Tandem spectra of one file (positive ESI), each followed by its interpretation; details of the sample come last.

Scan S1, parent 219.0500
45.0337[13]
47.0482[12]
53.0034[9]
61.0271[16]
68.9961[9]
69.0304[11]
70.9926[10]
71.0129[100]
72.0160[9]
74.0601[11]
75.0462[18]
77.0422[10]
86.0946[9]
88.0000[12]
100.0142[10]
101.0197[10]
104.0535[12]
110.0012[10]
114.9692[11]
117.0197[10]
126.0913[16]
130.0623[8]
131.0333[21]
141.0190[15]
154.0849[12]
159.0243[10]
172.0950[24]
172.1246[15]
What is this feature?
Ion formula C8H11O7+; adduct and structure open. A better scan would help confirm this. RT = 2.1 min

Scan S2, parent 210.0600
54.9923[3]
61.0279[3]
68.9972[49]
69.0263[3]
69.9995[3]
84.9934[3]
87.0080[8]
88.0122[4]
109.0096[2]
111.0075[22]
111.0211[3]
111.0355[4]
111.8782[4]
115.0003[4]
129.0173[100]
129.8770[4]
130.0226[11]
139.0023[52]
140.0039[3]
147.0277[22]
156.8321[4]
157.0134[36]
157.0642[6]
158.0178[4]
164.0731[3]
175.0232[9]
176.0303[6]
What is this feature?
[M+NH4]+ of C6H8O7, probably Citric acid, O=C(O)CC(O)(CC(=O)O)C(=O)O. Likely class: Carboxylic acids and derivatives. RT = 2.2 min.
Ranked candidates for C6H8O7 [M+NH4]+: Citric acid, O=C(O)CC(O)(CC(=O)O)C(=O)O 82%; other 18%

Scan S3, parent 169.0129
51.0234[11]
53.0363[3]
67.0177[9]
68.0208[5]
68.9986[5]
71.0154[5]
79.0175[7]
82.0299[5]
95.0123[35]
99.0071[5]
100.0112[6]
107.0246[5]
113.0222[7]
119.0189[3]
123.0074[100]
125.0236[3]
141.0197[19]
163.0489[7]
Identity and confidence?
Precursor loses CH2O2 to 123.0074, C2H2O3 to 95.0123. Likely formula C7H4O5 ([M+H]+, ion C7H5O5+). RT = 2.2 min.
Ranked candidates for C7H4O5 [M+H]+: 6-hydroxy-3,4-dioxocyclohexa-1,5-diene-1-carboxylic acid, O=C(O)C1=CC(=O)C(=O)C=C1O 9%; O=C(O)c1ccc(O)c2ooc12 8%; 6-formyl-4-oxopyran-2-carboxylic acid, O=Cc1cc(=O)cc(C(=O)O)o1 3%; 3-(2,5-dioxofuran-3-yl)prop-2-enoic acid, O=C(O)C=CC1=CC(=O)OC1=O 3%; other 77%

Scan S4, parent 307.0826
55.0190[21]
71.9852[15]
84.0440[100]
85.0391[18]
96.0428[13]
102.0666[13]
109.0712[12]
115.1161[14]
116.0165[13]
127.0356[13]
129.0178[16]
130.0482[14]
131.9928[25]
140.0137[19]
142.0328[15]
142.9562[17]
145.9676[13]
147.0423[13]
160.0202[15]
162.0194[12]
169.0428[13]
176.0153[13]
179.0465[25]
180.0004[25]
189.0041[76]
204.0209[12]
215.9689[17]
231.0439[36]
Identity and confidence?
Low-mass fragments fit 85.0391 C3H5N2O+, 84.0440 C4H6NO+. Commonly read as 84.0440 (glutamate or glutamine fragment), though other structures fit. RT = 2.2 min

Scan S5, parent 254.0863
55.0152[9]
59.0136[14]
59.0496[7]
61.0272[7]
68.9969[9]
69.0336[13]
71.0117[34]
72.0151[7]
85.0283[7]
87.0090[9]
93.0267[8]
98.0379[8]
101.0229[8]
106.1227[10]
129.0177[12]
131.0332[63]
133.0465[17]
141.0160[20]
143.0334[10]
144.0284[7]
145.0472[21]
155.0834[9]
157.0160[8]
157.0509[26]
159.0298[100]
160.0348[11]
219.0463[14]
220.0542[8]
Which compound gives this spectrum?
Ion formula probably C8H16NO8+. A better scan would help confirm this. RT = 2.2 min

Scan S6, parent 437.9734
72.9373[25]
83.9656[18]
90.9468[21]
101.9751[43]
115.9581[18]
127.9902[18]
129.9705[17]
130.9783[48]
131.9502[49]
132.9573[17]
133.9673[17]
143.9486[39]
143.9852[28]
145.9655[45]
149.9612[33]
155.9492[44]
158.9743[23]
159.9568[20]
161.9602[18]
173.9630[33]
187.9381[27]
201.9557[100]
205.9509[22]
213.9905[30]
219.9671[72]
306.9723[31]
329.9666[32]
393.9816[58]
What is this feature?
Likely inorganic or metal-containing ion. RT = 2.2 min

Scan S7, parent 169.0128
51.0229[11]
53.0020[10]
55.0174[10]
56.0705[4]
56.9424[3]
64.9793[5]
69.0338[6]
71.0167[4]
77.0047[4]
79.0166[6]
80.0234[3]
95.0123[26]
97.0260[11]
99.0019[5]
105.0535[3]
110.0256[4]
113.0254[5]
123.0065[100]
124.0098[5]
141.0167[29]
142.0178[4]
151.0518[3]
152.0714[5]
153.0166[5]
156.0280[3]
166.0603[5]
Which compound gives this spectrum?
Precursor loses CH2O2 to 123.0065, C2H2O3 to 95.0123. Likely formula C7H4O5 ([M+H]+, ion C7H5O5+). A better scan would help confirm this. RT = 2.2 min.
Ranked candidates for C7H4O5 [M+H]+: 6-hydroxy-3,4-dioxocyclohexa-1,5-diene-1-carboxylic acid, O=C(O)C1=CC(=O)C(=O)C=C1O 9%; O=C(O)c1ccc(O)c2ooc12 8%; 6-formyl-4-oxopyran-2-carboxylic acid, O=Cc1cc(=O)cc(C(=O)O)o1 3%; 3-(2,5-dioxofuran-3-yl)prop-2-enoic acid, O=C(O)C=CC1=CC(=O)OC1=O 3%; other 77%

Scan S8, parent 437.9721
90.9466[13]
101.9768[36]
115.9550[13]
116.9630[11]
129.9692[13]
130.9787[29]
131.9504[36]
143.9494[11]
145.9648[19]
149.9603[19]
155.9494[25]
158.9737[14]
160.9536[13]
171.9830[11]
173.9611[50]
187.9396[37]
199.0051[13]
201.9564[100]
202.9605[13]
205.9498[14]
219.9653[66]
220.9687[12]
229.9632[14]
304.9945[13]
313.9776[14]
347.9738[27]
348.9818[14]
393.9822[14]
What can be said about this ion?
Likely inorganic or metal-containing ion. RT = 2.2 min

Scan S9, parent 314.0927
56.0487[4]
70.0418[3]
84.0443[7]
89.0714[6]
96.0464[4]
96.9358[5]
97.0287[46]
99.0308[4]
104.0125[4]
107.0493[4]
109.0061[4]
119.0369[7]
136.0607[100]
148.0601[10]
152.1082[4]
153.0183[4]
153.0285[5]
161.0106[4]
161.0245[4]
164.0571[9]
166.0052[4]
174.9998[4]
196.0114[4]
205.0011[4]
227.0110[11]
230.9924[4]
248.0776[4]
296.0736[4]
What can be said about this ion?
Tentatively 5'-Deoxy-5'-(methylsulfinyl)adenosine, C[S+]([O-])CC1OC(n2cnc3c(N)ncnc32)C(O)C1O (C11H15N5O4S, [M+H]+). A better scan would help confirm this. RT = 2.2 min.
Ranked candidates for C11H15N5O4S [M+H]+: 5'-Deoxy-5'-(methylsulfinyl)adenosine, C[S+]([O-])CC1OC(n2cnc3c(N)ncnc32)C(O)C1O 64%; other 36%

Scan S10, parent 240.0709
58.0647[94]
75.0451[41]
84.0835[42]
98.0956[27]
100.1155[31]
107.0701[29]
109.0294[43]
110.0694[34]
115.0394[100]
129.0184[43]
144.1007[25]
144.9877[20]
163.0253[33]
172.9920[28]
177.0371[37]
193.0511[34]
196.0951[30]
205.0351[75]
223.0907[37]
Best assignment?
Precursor loses H2O + NH3 to 205.0351. Low-mass fragments fit 115.0394 C5H7O3+, 107.0701 C4H11O3+. RT = 2.3 min

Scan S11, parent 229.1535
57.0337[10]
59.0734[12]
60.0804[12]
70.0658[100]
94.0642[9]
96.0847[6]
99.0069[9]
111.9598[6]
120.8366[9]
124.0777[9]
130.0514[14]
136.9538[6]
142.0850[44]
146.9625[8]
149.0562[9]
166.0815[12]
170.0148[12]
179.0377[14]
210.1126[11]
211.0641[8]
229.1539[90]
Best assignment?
Ion formula C11H21N2O3+; adduct and structure open. A better scan would help confirm this. RT = 2.3 min.
Ranked candidates for C11H20N2O3 [M]+: Tmap, CC(C(=O)N1CCCC1C(=O)[O-])[N+](C)(C)C 30%; other 70%

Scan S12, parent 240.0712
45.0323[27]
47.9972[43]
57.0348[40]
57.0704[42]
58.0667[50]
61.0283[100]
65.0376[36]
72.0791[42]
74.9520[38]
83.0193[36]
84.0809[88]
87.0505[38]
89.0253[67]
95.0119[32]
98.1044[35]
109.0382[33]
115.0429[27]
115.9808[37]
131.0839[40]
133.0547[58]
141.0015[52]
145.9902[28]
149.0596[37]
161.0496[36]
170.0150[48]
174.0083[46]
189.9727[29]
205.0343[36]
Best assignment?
Precursor loses H2O + NH3 to 205.0343. Low-mass fragments fit 61.0283 C2H5O2+, 57.0704 C4H9+. Ranked ion formulas (unconfirmed): C7H14NO8+ 0.09. RT = 2.3 min

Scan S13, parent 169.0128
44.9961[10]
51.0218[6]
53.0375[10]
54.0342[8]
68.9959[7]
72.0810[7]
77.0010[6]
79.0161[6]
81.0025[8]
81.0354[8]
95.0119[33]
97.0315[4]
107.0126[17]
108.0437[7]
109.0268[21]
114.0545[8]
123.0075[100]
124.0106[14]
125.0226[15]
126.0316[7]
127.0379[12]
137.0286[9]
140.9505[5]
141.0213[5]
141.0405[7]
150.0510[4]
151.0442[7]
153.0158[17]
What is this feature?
Precursor loses CO2 to 125.0226, CH2O2 to 123.0075, C2H2O3 to 95.0119. Likely formula C7H4O5 ([M+H]+, ion C7H5O5+). A better scan would help confirm this. RT = 2.3 min

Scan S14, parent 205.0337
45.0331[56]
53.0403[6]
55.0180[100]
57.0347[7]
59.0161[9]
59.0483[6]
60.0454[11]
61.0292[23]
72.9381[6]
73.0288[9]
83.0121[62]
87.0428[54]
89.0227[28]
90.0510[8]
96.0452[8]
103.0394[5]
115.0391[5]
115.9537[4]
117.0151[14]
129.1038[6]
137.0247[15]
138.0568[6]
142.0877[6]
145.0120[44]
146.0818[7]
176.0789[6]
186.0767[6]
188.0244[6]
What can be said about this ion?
Precursor loses C2H4O2 to 145.0120. Ion formula probably C7H9O7+. A better scan would help confirm this. RT = 2.3 min

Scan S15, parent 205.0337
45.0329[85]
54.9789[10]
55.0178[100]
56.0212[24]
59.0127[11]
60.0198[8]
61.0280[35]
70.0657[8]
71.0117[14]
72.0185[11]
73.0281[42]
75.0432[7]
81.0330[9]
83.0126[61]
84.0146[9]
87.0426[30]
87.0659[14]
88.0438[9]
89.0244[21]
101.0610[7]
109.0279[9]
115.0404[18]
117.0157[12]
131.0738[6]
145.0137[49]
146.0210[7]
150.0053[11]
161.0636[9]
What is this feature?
Precursor loses C2H4O2 to 145.0137. Ion formula probably C7H9O7+. A better scan would help confirm this. RT = 2.3 min

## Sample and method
Mass spectrometer: Bruker Daltonics maXis series
Method: concentrated injection, positive mode
Run type: pooled QC
Data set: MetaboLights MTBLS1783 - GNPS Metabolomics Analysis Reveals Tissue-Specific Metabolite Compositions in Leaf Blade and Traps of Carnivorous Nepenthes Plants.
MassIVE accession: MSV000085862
